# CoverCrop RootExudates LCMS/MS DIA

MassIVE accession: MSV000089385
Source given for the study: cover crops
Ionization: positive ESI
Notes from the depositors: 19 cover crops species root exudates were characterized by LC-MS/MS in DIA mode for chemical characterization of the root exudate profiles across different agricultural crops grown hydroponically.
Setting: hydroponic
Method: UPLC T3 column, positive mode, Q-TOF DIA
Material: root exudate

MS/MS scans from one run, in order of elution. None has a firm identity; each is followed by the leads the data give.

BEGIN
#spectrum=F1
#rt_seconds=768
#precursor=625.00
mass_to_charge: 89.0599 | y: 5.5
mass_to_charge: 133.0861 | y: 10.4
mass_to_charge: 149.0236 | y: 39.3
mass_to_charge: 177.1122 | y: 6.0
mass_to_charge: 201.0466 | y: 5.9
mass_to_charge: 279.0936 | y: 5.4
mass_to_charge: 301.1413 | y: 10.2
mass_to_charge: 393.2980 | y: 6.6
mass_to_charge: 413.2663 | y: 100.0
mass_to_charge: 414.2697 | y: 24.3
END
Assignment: Reads as siloxane background ion. This scan alone may not settle the call.

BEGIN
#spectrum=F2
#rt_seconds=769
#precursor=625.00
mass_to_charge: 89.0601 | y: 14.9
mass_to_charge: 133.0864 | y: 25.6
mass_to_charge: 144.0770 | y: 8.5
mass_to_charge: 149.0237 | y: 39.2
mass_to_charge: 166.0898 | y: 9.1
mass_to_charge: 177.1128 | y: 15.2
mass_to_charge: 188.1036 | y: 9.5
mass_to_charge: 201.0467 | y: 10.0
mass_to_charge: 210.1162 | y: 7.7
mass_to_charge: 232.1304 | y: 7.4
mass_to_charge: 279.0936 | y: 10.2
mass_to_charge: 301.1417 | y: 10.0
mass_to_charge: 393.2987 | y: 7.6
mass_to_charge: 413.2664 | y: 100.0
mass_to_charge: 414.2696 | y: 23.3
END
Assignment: Reads as siloxane background ion. This scan alone may not settle the call.

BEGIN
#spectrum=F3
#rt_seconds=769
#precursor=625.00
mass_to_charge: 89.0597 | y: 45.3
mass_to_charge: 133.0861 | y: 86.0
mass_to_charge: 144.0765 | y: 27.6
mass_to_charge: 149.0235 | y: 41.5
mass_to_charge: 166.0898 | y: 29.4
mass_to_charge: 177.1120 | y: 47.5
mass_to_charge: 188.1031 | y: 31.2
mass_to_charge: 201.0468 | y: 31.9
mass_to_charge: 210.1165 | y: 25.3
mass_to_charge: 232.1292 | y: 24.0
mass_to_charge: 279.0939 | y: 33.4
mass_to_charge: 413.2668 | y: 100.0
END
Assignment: Reads as siloxane background ion. This scan alone may not settle the call.

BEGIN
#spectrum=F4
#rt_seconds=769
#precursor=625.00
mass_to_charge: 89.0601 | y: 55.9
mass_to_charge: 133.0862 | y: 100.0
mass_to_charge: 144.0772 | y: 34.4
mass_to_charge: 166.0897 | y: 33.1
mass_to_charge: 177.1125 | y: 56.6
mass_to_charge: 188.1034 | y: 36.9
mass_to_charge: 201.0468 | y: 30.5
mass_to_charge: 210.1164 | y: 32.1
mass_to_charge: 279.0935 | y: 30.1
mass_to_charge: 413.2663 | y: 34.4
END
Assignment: Reads as siloxane background ion. This scan alone may not settle the call.

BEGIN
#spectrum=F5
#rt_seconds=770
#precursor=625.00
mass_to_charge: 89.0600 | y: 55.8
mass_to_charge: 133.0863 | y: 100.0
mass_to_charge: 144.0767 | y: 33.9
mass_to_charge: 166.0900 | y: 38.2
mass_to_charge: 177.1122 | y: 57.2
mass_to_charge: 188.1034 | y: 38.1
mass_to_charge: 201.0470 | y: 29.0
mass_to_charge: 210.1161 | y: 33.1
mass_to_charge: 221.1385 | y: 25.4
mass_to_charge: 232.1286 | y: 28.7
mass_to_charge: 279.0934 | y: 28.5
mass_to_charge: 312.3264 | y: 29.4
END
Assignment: Reads as siloxane background ion. This scan alone may not settle the call.

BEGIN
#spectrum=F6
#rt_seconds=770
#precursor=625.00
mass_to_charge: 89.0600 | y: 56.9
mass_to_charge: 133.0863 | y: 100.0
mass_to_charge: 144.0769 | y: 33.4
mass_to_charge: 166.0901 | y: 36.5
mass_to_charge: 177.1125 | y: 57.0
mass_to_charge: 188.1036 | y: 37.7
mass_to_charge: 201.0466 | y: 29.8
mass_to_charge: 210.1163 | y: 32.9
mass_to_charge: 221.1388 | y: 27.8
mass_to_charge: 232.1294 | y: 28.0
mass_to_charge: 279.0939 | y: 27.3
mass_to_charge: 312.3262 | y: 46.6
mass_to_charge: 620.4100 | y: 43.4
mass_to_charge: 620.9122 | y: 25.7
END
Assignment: Reads as siloxane background ion. This scan alone may not settle the call.

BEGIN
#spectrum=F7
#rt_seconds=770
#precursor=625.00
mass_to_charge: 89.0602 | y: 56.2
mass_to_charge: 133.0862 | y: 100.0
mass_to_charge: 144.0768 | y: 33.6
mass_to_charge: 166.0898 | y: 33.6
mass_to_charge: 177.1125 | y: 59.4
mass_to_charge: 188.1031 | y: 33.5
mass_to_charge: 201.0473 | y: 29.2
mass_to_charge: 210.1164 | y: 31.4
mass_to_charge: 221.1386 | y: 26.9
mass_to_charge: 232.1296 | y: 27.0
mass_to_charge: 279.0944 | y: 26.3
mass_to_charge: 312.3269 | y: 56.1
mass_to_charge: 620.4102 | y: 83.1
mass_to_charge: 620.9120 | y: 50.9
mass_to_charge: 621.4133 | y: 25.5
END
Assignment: Reads as siloxane background ion. This scan alone may not settle the call.

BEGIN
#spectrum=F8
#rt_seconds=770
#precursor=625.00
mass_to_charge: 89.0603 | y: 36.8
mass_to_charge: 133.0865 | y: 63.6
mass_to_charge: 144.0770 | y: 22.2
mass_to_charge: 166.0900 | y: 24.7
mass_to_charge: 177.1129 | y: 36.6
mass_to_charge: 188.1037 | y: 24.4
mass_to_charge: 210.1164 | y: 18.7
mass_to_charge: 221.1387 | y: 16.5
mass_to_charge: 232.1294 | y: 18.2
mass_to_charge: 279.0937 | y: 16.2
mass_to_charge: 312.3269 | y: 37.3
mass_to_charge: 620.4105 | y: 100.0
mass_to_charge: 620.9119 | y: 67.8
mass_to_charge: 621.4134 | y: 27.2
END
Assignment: Reads as siloxane background ion. This scan alone may not settle the call.

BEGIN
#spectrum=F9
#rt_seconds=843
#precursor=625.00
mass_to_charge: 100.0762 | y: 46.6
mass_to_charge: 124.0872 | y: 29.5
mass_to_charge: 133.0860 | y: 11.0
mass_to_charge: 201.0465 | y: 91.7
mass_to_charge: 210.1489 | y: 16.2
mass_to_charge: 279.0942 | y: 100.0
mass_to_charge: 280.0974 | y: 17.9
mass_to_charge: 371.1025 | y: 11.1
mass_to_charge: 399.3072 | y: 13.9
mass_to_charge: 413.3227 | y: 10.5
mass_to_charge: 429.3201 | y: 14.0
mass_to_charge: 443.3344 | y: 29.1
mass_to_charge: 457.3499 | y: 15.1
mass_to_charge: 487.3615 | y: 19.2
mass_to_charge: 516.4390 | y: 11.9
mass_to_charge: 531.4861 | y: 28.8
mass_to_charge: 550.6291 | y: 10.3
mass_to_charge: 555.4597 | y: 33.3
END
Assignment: Reads as siloxane background ion. This scan alone may not settle the call.

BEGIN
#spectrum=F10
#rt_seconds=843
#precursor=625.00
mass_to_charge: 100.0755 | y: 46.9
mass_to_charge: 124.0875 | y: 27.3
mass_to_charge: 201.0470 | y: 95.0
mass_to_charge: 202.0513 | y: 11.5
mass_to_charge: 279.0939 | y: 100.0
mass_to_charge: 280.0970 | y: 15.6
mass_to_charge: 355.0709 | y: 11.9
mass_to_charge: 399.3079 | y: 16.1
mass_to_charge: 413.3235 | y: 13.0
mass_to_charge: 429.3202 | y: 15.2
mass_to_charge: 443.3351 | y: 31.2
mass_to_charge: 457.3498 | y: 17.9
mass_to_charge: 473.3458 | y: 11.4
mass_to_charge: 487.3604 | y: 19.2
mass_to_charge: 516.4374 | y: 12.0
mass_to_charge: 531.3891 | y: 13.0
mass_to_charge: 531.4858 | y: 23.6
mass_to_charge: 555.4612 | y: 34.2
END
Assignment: Reads as siloxane background ion. This scan alone may not settle the call.

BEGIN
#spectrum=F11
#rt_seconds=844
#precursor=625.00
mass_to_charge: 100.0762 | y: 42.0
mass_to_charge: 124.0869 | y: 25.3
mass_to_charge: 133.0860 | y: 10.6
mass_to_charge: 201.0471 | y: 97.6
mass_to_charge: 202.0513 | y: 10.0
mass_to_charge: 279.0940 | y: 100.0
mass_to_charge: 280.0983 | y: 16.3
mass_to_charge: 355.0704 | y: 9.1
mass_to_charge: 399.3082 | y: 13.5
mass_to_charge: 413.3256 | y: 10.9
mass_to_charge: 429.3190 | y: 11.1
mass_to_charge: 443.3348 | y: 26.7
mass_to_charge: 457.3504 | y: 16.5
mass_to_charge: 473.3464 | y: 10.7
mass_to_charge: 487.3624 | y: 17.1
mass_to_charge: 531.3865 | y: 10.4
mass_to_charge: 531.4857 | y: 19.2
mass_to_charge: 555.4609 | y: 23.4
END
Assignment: Reads as siloxane background ion. This scan alone may not settle the call.

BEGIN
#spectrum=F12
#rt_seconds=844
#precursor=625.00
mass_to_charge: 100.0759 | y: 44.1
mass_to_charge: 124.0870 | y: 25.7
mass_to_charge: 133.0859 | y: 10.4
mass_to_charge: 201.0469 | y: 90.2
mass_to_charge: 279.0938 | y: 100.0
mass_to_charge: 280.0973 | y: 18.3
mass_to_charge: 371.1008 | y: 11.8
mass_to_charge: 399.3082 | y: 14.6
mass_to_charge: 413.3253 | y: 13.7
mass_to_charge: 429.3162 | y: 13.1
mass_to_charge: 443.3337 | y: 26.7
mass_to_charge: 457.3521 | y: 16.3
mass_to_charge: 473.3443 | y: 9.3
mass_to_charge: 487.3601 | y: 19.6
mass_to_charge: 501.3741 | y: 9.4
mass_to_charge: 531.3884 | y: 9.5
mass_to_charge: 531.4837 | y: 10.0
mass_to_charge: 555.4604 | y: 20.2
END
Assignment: Reads as siloxane background ion. This scan alone may not settle the call.

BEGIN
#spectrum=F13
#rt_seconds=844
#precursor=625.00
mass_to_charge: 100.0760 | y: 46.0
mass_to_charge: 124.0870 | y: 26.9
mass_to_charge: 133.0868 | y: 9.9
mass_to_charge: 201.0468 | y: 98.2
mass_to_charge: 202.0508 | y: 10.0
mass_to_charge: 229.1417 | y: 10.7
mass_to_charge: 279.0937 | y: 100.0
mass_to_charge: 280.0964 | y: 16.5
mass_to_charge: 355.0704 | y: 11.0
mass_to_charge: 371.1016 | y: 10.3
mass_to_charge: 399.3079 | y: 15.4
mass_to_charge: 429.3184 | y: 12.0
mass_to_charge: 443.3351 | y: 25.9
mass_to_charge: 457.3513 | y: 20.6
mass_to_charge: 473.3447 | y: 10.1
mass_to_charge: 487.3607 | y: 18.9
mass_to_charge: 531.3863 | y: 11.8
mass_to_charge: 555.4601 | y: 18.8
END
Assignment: Reads as siloxane background ion. This scan alone may not settle the call.

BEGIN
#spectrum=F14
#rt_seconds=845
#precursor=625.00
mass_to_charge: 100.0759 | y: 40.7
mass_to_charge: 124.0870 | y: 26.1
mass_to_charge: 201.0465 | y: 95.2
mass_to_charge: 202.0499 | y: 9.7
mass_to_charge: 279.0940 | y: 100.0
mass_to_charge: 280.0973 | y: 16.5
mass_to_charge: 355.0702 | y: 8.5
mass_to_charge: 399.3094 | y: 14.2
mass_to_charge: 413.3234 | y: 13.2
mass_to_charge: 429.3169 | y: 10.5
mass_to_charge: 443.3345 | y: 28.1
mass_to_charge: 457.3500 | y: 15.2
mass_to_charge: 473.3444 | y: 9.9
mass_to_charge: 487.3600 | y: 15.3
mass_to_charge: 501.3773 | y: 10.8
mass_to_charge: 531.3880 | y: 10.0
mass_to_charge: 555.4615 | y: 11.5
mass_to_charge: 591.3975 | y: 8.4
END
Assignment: Reads as siloxane background ion. This scan alone may not settle the call.

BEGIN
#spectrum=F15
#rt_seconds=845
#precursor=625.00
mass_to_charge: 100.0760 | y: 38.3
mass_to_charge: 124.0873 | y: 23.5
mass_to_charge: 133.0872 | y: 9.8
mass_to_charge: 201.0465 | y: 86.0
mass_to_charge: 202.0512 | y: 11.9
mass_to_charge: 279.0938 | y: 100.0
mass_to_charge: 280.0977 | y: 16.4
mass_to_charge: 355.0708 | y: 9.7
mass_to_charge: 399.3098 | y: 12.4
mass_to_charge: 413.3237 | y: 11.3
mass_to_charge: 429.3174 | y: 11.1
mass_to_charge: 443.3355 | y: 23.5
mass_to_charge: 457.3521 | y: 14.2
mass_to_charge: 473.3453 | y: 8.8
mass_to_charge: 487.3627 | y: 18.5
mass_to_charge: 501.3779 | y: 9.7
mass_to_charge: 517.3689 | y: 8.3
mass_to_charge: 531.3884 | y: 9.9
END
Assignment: Reads as siloxane background ion. This scan alone may not settle the call.
